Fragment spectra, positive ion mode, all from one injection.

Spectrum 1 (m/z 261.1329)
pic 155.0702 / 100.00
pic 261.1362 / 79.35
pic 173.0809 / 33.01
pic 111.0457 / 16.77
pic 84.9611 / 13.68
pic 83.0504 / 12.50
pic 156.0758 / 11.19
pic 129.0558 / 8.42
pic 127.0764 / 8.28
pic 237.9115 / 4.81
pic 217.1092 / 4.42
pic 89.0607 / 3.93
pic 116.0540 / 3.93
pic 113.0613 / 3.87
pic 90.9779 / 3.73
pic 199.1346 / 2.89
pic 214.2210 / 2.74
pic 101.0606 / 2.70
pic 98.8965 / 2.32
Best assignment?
Probably not a sample metabolite as such: magnesium adduct ion, MgC12H19N3O2+. Estimated probability 0.65. It comes off at 5.0 min.

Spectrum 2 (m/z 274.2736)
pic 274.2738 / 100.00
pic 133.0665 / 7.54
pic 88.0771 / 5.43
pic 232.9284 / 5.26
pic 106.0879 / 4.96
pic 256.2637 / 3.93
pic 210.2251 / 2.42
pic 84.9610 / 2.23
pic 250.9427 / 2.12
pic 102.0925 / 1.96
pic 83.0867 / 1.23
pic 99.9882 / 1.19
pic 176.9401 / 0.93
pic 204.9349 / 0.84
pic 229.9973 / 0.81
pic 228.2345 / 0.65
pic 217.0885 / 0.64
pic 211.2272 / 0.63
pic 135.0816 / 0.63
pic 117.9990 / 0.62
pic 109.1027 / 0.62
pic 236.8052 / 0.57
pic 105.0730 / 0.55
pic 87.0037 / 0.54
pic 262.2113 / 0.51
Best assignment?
Ion formula C16H36NO2+; adduct and structure open. A better scan would help confirm this. It comes off at 5.1 min.

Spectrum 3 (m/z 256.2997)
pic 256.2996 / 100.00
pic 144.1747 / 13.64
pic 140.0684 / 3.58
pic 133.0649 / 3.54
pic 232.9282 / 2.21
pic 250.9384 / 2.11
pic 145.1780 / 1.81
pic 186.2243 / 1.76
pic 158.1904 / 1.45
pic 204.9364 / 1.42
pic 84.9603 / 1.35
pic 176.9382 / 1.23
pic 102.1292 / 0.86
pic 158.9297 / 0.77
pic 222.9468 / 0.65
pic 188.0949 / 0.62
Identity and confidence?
Ion formula C17H38N+; adduct and structure open. A better scan would help confirm this. Estimated probability 0.95. It comes off at 5.1 min.
Fragment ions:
- m/z 256.2996 precursor
- m/z 186.2243 C12H28N+ loss of C5H10
- m/z 158.1904 C10H24N+ loss of C7H14
- m/z 144.1747 C9H22N+
- m/z 102.1292 C6H16N+

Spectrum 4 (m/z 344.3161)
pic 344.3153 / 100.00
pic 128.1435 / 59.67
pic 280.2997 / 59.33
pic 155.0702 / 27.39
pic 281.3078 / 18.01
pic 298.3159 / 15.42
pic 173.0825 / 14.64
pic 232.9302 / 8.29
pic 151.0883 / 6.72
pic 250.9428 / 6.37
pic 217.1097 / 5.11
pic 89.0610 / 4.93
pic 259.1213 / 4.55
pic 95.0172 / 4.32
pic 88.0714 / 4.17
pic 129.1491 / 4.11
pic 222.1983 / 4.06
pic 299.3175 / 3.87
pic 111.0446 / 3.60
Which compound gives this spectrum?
Tentatively CCCCCCCCCCCCCCCCNC(C(=O)O)C(C)O or a related isomer (C20H41NO3, [M+H]+). Estimated probability 0.60. It comes off at 5.1 min.
Possible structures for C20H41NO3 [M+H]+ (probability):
- CCCCCCCCCCCCCCCCNC(C(=O)O)C(C)O: 0.60
- CCCCCCCCCCCCCCCCCNC(CO)C(=O)O: 0.18
- not listed: 0.22
Fragment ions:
- m/z 344.3153 precursor
- m/z 280.2997 C19H38N+ loss of CH2O2 + H2O
- m/z 128.1435 C8H18N+
- m/z 111.0446 C6H7O2+

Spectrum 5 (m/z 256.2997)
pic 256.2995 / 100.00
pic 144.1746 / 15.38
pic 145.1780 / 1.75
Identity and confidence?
Ion formula C17H38N+; adduct and structure open. Estimated probability 1.00. It comes off at 5.1 min.
Fragment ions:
- m/z 256.2995 precursor
- m/z 144.1746 C9H22N+

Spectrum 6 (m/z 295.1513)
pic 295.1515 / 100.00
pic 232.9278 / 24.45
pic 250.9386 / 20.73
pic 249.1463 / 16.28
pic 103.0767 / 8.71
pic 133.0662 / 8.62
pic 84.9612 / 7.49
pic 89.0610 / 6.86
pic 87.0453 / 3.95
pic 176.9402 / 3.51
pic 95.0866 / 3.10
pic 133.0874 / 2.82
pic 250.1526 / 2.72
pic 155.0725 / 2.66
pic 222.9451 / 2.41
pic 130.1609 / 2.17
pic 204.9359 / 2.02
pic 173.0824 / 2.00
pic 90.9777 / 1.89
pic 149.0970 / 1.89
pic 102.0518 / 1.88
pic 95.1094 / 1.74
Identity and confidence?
Best ion formula, uncertain: C14H24NaO5+. This ion alone may not settle the call. It comes off at 5.2 min.

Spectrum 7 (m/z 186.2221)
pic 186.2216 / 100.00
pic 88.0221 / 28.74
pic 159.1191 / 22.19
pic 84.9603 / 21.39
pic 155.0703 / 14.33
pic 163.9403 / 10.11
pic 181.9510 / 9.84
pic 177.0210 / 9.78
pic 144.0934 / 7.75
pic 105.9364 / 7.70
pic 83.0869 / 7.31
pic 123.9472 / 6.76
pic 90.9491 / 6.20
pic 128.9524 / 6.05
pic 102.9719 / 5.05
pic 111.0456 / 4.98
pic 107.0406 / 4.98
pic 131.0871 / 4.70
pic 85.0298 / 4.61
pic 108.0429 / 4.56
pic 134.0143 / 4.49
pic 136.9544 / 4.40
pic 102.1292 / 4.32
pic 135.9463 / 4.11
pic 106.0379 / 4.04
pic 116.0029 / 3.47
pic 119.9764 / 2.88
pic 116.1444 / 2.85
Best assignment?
Best ion formula, uncertain: C12H28N+. This spectrum alone may not be enough to confirm it. It comes off at 5.2 min.

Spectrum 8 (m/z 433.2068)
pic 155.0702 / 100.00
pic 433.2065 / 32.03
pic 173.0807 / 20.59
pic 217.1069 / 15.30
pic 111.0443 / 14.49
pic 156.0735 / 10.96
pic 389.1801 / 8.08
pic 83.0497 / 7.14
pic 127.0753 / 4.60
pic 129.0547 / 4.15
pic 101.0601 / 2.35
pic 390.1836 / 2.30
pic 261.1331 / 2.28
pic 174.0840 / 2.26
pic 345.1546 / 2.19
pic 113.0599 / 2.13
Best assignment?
[M+H]+ of C20H32O10; best candidate, uncertain: 1,4,7,14,17,20-hexaoxacyclohexacosane-8,13,21,26-tetrone, O=C1CCCCC(=O)OCCOCCOC(=O)CCCCC(=O)OCCOCCO1. Estimated probability 0.67. It comes off at 5.2 min.
Possible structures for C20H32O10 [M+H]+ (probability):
- 1,4,7,14,17,20-hexaoxacyclohexacosane-8,13,21,26-tetrone, O=C1CCCCC(=O)OCCOCCOC(=O)CCCCC(=O)OCCOCCO1: 0.67
- not listed: 0.33
Fragment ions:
- m/z 433.2065 precursor
- m/z 389.1801 C18H29O9+ loss of C2H4O
- m/z 217.1069 C10H17O5+
- m/z 173.0807 C8H13O4+
- m/z 155.0702 C8H11O3+
- m/z 129.0547 C6H9O3+
- m/z 127.0753 C7H11O2+
- m/z 111.0443 C6H7O2+
- m/z 83.0497 C5H7O+

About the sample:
Organism: Homo sapiens
Instrument: Q Exactive
Preparation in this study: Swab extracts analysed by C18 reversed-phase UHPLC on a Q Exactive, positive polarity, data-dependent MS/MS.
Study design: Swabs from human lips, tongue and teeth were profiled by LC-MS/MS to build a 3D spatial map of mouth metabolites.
Method: C18 RP-UHPLC, Q Exactive, positive mode
Material: mouth swab
Data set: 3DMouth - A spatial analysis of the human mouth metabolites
